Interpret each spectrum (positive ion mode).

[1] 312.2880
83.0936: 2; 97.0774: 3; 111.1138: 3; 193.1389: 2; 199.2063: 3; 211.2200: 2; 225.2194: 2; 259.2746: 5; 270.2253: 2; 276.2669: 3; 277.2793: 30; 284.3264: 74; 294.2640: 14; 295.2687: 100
Best ion formula, uncertain: C19H38NO2+. Some main peaks are unassigned, so the spectrum may be mixed. It comes off at 17.7 min.

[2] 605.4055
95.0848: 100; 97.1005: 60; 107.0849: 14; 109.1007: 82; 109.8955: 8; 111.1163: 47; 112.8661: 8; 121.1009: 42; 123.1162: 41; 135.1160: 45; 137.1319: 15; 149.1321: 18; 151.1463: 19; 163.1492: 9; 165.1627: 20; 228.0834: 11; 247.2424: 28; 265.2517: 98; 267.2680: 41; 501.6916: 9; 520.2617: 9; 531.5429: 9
Low-mass fragments fit 165.1627 C12H21+, 149.1321 C11H17+, 137.1319 C10H17+, 135.1160 C10H15+, 123.1162 C9H15+, 121.1009 C9H13+, 111.1163 C8H15+, 109.1007 C8H13+, 107.0849 C8H11+, 97.1005 C7H13+, 95.0848 C7H11+. It comes off at 16.3 min.

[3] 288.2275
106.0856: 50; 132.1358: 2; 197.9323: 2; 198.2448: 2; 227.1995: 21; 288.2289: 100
Ion formula C17H31NNaO+; adduct and structure open. This ion alone may not settle the call. It comes off at 19.1 min.

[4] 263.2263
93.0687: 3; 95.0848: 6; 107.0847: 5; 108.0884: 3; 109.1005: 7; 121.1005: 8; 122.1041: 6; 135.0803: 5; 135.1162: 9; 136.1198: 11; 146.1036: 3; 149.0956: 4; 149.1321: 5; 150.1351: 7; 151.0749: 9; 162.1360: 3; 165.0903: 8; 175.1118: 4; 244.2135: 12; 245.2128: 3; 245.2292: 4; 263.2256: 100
Unknown. It comes off at 18.9 min.

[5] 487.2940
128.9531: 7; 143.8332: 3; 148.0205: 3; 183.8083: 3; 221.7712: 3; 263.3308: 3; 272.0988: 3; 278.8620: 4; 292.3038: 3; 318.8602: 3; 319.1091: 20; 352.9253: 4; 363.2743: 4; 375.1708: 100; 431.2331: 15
Best ion formula, uncertain: C29H44O4P+. A better scan would help confirm this. It comes off at 17.8 min.
Annotated peaks: m/z 319.1091 C17H20O4P+; m/z 375.1708 C21H28O4P+; m/z 431.2331 C25H36O4P+
Possible structures for C29H43O4P [M+H]+ (probability): CC(C)(C)c1cc2c(c(C(C)(C)C)c1)OP(=O)(O)Oc1c(cc(C(C)(C)C)cc1C(C)(C)C)C2: 0.24; none of these: 0.76

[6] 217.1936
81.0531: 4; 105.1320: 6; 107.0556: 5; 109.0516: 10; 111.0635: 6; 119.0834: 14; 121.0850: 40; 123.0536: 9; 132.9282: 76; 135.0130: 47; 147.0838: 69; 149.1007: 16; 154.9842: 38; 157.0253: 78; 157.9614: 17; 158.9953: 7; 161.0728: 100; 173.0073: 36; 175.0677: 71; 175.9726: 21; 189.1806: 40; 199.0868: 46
Ion formula C16H25+; adduct and structure open. A better scan would help confirm this. Some main peaks are unassigned, so the spectrum may be mixed. It comes off at 17.2 min.

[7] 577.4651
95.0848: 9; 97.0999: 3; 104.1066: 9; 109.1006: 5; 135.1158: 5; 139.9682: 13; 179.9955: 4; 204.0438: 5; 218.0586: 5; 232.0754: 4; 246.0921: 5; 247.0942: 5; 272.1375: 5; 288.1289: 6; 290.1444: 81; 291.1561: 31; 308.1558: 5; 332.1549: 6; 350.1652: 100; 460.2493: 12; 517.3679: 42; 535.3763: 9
Best ion formula, uncertain: C36H62N2NaO2+. This ion alone may not settle the call. Some main peaks are unassigned, so the spectrum may be mixed. It comes off at 18.9 min.

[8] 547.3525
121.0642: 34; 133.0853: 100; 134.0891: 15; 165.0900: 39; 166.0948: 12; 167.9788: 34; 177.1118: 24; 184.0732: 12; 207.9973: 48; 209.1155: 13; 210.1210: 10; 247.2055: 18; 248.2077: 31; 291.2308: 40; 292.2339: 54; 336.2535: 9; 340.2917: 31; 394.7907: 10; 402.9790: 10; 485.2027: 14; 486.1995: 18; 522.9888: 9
Low-mass fragments fit 133.0853 C6H13O3+, 121.0642 C8H9O+. Possible markers: 133.0853 (polyethylene glycol unit). It comes off at 16.0 min.

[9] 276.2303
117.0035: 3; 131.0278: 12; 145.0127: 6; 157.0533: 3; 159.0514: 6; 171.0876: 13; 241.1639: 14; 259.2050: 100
Best ion formula, uncertain: C18H30NO+. A better scan would help confirm this. It comes off at 16.7 min.
Annotated peaks: m/z 259.2050 C18H27O+

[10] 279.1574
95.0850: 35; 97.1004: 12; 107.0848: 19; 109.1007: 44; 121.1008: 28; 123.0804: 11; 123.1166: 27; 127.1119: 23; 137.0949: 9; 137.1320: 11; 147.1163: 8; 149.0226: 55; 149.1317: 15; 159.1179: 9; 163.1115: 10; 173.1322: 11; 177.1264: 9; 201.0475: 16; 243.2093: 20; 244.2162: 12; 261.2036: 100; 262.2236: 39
Ion C16H23O4+, likely [M+H]+ of C16H22O4; structure open. It comes off at 17.3 min.
Annotated peaks: m/z 95.0850 C7H11+; m/z 97.1004 C7H13+; m/z 107.0848 C8H11+; m/z 109.1007 C8H13+; m/z 121.1008 C9H13+; m/z 123.0804 C8H11O+; m/z 123.1166 C9H15+; m/z 127.1119 C8H15O+; m/z 137.0949 C9H13O+; m/z 137.1320 C10H17+; m/z 147.1163 C11H15+; m/z 149.0226 C8H5O3+; m/z 149.1317 C11H17+; m/z 163.1115 C11H15O+; m/z 173.1322 C13H17+; m/z 177.1264 C12H17O+

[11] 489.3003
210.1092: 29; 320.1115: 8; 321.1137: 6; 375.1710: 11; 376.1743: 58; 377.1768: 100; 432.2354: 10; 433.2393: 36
Best ion formula, uncertain: C29H44O4P+. What was isolated is the M+2 isotope of that ion. It comes off at 16.0 min.

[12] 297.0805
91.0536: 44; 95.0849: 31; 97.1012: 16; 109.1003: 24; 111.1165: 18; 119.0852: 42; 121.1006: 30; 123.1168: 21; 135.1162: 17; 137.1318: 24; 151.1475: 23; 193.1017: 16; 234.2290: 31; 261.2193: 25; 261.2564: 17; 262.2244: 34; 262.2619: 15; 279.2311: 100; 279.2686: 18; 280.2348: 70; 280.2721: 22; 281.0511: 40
Low-mass fragments fit 123.1168 C9H15+, 121.1006 C9H13+, 119.0852 C9H11+, 111.1165 C8H15+, 97.1012 C7H13+, 95.0849 C7H11+, 91.0536 C7H7+. Possible markers: 91.0536 (benzyl or tropylium). It comes off at 17.0 min.

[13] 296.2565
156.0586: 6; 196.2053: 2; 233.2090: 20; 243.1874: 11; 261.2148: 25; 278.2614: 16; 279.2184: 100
Ion formula C18H34NO2+; adduct and structure open. A better scan would help confirm this. It comes off at 16.0 min.

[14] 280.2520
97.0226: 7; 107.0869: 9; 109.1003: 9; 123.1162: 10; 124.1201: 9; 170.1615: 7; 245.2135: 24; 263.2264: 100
Losses from the precursor: NH3 to 263.2264. It comes off at 18.4 min.

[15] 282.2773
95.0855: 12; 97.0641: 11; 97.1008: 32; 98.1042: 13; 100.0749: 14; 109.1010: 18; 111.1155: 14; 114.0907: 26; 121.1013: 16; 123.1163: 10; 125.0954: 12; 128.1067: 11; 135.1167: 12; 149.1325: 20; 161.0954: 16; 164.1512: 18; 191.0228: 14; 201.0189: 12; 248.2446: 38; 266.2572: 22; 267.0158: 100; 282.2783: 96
Ion formula C18H36NO+; adduct and structure open. It comes off at 15.6 min.

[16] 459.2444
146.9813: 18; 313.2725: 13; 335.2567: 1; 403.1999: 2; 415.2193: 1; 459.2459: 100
[M+Na]+ of C21H41O7P; a weak lead is C=COP(=O)(O)OCC(O)COC(=O)CCCCCCCCCCCCCCC or something close to it. Class: Glycerophospholipids. It comes off at 19.1 min.
Annotated peaks: m/z 146.9813 C2H5NaO4P+; m/z 313.2725 C19H37O3+; m/z 415.2193 C19H37NaO6P+; m/z 459.2459 C21H41NaO7P+ precursor
Possible structures for C21H41O7P [M+Na]+ (probability): C=COP(=O)(O)OCC(O)COC(=O)CCCCCCCCCCCCCCC: 0.25; CCCCCCCCCCCCCCCC(=O)OCC(O)COP1(=O)OCCO1 (in silico): 0.10; none of these: 0.65

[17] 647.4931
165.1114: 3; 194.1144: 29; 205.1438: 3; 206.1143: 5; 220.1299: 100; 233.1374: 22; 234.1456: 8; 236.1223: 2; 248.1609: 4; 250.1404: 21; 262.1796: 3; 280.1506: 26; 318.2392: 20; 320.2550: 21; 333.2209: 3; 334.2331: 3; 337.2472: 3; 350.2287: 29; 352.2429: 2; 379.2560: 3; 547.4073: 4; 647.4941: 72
Ion C36H68N2NaO6+, likely [M+Na]+ of C36H68N2O6; structure open. It comes off at 18.7 min.
Annotated peaks: m/z 194.1144 C9H17NNaO2+; m/z 206.1143 C10H17NNaO2+; m/z 220.1299 C11H19NNaO2+; m/z 233.1374 C11H21O5+; m/z 234.1456 C12H21NNaO2+; m/z 248.1609 C13H23NNaO2+; m/z 250.1404 C12H21NNaO3+; m/z 280.1506 C13H23NNaO4+; m/z 318.2392 C18H33NNaO2+; m/z 320.2550 C18H35NNaO2+; m/z 350.2287 C18H33NNaO4+; m/z 647.4941 C36H68N2NaO6+ precursor

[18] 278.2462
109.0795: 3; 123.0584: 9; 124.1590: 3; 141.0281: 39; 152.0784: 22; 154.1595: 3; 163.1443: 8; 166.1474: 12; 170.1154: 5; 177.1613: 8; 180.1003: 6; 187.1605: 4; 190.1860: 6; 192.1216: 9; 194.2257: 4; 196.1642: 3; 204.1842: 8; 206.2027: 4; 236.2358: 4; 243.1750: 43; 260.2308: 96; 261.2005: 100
Ion formula C18H32NO+; adduct and structure open. A better scan would help confirm this. Some main peaks are unassigned, so the spectrum may be mixed. It comes off at 17.7 min.

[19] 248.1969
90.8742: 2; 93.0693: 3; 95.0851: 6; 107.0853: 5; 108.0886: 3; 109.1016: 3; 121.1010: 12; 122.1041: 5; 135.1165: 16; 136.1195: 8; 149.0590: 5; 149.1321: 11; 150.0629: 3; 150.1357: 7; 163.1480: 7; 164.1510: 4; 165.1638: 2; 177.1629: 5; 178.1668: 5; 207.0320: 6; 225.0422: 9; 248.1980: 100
Tentatively the lipid FA 14:1 amide (C14H27NO, [M+Na]+). This ion alone may not settle the call. It comes off at 15.7 min.
Annotated peaks: m/z 93.0693 C7H9+; m/z 95.0851 C7H11+; m/z 107.0853 C8H11+; m/z 109.1016 C8H13+; m/z 121.1010 C9H13+; m/z 135.1165 C10H15+; m/z 149.1321 C11H17+; m/z 163.1480 C12H19+; m/z 165.1638 C12H21+; m/z 177.1629 C13H21+; m/z 248.1980 C14H27NNaO+ precursor

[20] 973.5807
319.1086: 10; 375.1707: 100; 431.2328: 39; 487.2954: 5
Best ion formula, uncertain: C58H87O8P2+. It comes off at 16.1 min.
Annotated peaks: m/z 319.1086 C17H20O4P+; m/z 375.1707 C21H28O4P+; m/z 431.2328 C25H36O4P+; m/z 487.2954 C29H44O4P+
Possible structures for C29H43O4P [2M+H]+ (probability): CC(C)(C)c1cc2c(c(C(C)(C)C)c1)OP(=O)(O)Oc1c(cc(C(C)(C)C)cc1C(C)(C)C)C2: 0.30; none of these: 0.70

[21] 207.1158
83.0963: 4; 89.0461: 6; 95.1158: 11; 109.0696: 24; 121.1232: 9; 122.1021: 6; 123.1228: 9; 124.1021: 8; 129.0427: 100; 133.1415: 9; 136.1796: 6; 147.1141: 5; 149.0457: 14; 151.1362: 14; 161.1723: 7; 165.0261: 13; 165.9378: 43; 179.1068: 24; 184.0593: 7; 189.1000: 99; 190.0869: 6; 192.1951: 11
Best ion formula, uncertain: C16H15+. A better scan would help confirm this. Some main peaks are unassigned, so the spectrum may be mixed. It comes off at 17.5 min.

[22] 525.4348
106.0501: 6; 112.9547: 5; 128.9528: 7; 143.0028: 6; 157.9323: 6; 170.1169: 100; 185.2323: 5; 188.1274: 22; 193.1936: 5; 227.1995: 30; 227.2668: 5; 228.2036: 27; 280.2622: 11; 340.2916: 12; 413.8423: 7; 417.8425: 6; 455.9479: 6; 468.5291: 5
Tentatively the lipid FA 16:2 amide (C16H29NO, [2M+Na]+). This ion alone may not settle the call. It comes off at 17.6 min.
Annotated peaks: m/z 170.1169 C9H16NO2+; m/z 193.1936 C14H25+; m/z 227.1995 C14H27O2+; m/z 280.2622 C18H34NO+

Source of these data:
Species: Homo sapiens
MS platform: LTQ Orbitrap Velos
Study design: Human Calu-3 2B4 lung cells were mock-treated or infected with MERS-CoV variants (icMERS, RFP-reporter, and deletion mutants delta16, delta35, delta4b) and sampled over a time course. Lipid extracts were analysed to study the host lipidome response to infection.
Treatment: MERS-CoV expressing RFP infection
Material: Calu-3 2B4 cells
Method: lipidomics, positive mode
Time: 7 hours
Title: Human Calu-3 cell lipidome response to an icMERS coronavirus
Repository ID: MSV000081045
